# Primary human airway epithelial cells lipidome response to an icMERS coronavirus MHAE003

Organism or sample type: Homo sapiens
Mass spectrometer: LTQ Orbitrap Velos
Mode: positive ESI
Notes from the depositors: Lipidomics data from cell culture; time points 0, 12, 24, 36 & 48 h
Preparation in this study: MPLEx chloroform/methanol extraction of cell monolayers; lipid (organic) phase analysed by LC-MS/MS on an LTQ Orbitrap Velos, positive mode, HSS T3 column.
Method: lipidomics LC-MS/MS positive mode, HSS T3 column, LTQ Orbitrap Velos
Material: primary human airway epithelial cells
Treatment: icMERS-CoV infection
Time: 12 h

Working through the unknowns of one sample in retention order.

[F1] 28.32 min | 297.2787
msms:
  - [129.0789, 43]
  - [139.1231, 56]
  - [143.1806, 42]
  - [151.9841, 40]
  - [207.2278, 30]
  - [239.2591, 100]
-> Composition C19H37O2+; not identified further. This scan alone may not settle the call. Some main peaks are unassigned, so the spectrum may be mixed.

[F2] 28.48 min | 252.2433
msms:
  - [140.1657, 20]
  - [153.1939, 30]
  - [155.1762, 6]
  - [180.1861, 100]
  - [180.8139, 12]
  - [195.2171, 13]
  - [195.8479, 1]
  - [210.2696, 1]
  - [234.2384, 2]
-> Composition C15H30N3+; not identified further. This scan alone may not settle the call.

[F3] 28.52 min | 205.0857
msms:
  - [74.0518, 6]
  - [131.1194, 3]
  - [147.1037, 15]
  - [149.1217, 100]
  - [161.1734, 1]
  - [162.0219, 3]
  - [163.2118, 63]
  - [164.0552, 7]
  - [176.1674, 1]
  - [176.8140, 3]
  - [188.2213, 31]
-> Composition C12H13O3+; not identified further. This scan alone may not settle the call. Some main peaks are unassigned, so the spectrum may be mixed.

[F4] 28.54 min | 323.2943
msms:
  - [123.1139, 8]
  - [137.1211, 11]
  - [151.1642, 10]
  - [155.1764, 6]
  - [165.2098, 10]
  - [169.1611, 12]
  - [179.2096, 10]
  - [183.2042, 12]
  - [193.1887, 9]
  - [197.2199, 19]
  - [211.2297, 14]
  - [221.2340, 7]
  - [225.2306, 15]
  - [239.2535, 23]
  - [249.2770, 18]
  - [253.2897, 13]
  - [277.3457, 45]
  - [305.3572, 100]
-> Composition C21H39O2+; not identified further. This scan alone may not settle the call. Some main peaks are unassigned, so the spectrum may be mixed.

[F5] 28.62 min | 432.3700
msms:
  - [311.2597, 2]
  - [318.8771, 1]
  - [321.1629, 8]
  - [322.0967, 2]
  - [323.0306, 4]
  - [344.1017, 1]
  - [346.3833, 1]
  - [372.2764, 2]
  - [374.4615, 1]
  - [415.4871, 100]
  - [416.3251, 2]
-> Ion formula probably C24H50NO5+. This scan alone may not settle the call. Some main peaks are unassigned, so the spectrum may be mixed.

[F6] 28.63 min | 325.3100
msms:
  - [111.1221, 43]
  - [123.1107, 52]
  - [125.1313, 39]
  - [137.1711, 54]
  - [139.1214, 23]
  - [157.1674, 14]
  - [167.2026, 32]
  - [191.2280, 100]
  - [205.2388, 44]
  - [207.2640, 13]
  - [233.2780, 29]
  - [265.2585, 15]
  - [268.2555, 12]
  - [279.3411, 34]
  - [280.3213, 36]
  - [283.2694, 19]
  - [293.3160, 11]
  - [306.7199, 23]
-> Composition C21H41O2+; not identified further. This scan alone may not settle the call. Some main peaks are unassigned, so the spectrum may be mixed.

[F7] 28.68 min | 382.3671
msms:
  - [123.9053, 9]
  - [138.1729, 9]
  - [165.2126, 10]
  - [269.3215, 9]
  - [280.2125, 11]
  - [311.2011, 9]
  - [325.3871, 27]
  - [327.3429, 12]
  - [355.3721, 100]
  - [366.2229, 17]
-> Ion formula probably C24H48NO2+. Some main peaks are unassigned, so the spectrum may be mixed.

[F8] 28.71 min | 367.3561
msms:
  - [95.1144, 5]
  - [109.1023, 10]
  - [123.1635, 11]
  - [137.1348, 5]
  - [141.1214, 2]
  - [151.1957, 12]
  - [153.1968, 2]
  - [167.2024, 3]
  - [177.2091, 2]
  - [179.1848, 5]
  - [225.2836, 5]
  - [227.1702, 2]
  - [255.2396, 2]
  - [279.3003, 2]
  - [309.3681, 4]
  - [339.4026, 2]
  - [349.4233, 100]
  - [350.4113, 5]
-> Ion formula probably C24H47O2+. Some main peaks are unassigned, so the spectrum may be mixed.

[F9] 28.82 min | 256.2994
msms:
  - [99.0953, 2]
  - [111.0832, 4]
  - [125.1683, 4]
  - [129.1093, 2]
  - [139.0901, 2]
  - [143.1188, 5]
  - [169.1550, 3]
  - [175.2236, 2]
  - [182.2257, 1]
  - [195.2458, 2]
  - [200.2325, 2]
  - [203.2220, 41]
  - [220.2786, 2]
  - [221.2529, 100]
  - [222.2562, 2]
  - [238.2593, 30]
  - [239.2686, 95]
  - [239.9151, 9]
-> Ion formula probably C17H38N+. Some main peaks are unassigned, so the spectrum may be mixed.

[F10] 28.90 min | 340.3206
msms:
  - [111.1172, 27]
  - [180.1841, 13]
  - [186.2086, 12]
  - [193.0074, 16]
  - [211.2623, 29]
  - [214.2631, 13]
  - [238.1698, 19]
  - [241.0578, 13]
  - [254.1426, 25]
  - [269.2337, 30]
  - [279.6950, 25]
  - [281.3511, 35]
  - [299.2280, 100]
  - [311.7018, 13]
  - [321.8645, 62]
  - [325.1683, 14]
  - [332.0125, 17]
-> Ion formula probably C21H42NO2+. Some main peaks are unassigned, so the spectrum may be mixed.

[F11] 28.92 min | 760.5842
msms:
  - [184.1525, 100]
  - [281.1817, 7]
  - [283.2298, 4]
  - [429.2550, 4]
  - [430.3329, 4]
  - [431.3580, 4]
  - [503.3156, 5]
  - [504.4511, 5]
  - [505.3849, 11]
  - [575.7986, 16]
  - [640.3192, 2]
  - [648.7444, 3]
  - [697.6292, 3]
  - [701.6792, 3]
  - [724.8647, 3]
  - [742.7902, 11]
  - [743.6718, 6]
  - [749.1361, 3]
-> Ion formula probably C42H83NO8P+. This scan alone may not settle the call. Some main peaks are unassigned, so the spectrum may be mixed.

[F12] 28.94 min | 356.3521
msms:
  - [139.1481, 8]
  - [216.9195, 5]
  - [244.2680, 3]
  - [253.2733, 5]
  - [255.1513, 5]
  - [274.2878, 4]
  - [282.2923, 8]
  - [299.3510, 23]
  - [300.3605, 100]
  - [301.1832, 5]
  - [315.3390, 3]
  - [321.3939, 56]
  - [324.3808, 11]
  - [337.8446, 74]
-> Ion formula probably C22H46NO2+. Some main peaks are unassigned, so the spectrum may be mixed.

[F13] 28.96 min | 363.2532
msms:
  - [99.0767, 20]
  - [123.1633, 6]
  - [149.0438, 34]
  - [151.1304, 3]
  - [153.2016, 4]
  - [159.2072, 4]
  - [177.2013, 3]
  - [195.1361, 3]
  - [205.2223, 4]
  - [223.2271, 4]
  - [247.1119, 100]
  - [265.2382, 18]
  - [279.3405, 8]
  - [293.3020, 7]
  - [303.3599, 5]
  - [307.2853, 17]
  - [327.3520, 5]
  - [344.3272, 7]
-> Composition C22H35O4+; not identified further. This scan alone may not settle the call. Some main peaks are unassigned, so the spectrum may be mixed.

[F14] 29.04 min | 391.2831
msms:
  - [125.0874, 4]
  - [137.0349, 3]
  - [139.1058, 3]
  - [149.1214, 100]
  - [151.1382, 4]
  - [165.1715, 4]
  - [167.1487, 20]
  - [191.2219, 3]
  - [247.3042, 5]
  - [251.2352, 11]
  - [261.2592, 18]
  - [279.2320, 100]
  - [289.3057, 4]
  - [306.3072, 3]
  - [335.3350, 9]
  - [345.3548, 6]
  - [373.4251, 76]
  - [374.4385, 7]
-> Ion formula probably C24H39O4+.

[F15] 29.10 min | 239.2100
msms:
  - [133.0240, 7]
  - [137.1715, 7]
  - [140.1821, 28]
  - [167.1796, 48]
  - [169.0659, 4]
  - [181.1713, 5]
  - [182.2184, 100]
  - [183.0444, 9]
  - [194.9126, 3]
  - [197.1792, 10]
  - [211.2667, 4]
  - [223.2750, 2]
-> Ion formula probably C14H27N2O+. This scan alone may not settle the call. Some main peaks are unassigned, so the spectrum may be mixed.

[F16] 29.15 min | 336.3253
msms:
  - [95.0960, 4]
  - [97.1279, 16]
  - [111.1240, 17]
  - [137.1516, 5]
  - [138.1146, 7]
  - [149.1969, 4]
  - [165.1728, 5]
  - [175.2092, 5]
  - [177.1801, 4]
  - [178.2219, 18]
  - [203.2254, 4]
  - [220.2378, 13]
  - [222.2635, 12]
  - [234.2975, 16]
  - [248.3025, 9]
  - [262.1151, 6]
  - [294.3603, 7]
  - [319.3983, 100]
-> Ion formula probably C22H42NO+. This scan alone may not settle the call. Some main peaks are unassigned, so the spectrum may be mixed.

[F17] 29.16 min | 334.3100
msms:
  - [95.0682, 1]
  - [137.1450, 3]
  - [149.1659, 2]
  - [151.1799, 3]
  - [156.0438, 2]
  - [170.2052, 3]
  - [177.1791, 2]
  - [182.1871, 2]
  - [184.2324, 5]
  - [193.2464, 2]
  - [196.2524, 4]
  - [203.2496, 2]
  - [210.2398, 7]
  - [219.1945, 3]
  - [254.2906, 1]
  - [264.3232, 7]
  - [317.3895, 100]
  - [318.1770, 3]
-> Composition C22H40NO+; not identified further. This scan alone may not settle the call. Some main peaks are unassigned, so the spectrum may be mixed.

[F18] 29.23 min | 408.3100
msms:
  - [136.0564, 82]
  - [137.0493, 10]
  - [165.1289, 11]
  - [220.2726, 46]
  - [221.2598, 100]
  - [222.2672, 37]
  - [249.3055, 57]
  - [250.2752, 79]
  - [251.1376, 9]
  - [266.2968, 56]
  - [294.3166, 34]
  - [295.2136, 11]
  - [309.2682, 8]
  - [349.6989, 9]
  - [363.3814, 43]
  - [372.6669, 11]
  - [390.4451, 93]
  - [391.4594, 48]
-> Ion formula probably C24H42NO4+. Some main peaks are unassigned, so the spectrum may be mixed.

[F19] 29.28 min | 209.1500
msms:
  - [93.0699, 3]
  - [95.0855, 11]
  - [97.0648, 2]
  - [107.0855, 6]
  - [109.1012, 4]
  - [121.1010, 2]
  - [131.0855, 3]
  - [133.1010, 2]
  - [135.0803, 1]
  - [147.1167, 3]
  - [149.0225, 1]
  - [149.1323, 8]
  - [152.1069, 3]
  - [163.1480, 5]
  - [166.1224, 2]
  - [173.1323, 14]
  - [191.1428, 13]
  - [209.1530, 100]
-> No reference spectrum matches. No confident formula.

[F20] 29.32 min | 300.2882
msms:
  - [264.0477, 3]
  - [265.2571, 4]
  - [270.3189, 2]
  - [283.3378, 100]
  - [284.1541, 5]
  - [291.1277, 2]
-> Ion formula probably C18H38NO2+. Some main peaks are unassigned, so the spectrum may be mixed.

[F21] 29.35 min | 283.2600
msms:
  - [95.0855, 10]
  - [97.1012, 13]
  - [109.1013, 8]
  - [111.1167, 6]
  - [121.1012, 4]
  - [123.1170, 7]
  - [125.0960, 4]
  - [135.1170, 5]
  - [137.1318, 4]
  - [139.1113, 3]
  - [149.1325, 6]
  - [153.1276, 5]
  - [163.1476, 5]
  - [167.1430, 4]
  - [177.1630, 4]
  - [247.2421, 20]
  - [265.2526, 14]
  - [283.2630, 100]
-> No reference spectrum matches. No confident formula.

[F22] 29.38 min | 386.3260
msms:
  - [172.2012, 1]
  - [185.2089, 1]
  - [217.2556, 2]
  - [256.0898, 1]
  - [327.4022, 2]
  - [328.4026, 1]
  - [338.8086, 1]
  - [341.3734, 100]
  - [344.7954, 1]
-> Ion formula probably C22H44NO4+. Some main peaks are unassigned, so the spectrum may be mixed.

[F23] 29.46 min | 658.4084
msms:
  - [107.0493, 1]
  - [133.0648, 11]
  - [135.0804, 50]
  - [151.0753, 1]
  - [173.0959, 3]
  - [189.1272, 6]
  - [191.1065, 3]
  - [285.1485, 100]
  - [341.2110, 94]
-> Likely formula C41H52O6 ([M+NH4]+, ion C41H56NO6+). (p = 0.87).
Peak formulas, by exact mass: 133.0648 = C9H9O+; 135.0804 = C9H11O+; 189.1272 = C13H17O+; 285.1485 = C18H21O3+; 341.2110 = C22H29O3+
Chance of each structure for C41H52O6 [M+NH4]+: CC(C)(C)c1ccc(OCC(O)COc2ccc(C(C)(C)c3ccc(OCC(O)COc4ccc(C(C)(C)C)cc4)cc3)cc2)cc1 (in silico) (22%); something else (78%)

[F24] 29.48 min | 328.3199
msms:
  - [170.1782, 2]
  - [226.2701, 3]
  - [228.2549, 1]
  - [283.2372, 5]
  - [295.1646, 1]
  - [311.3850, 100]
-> Composition C20H42NO2+; not identified further. Some main peaks are unassigned, so the spectrum may be mixed.

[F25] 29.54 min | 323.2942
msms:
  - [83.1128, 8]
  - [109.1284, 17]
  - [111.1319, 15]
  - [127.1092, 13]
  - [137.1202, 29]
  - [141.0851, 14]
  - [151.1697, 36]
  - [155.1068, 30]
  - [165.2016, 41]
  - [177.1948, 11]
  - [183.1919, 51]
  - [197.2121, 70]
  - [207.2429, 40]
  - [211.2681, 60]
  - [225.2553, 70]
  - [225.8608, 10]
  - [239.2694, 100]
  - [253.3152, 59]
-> Composition C21H39O2+; not identified further. This scan alone may not settle the call. Some main peaks are unassigned, so the spectrum may be mixed.
